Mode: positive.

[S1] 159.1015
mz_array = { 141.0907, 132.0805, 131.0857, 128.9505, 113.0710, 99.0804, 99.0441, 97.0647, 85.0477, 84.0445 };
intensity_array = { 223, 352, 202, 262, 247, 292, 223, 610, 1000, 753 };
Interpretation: Ion formula probably C8H15O3+. Much of the strong signal is not assigned to this ion. Observed at 1.0 min.

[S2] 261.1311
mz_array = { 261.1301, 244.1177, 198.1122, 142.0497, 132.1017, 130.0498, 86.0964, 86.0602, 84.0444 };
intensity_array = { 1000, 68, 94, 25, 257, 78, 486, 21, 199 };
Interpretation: Fragments with one fitting formula: 132.1017 C6H14NO2+, 86.0964 C5H12N+, 84.0444 C4H6NO+. No formula scored well. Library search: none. Observed at 1.0 min.

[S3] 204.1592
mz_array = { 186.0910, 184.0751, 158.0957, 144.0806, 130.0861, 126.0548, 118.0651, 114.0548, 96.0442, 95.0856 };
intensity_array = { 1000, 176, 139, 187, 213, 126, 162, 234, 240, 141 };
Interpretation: Ion formula probably C10H22NO3+. Observed at 1.0 min.

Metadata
Study organism: Homo sapiens
Acquired on: Q Exactive
Preparation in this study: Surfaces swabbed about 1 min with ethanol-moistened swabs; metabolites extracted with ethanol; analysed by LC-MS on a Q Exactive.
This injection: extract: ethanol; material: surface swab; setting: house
Dataset: Homechem LCMS data
Repository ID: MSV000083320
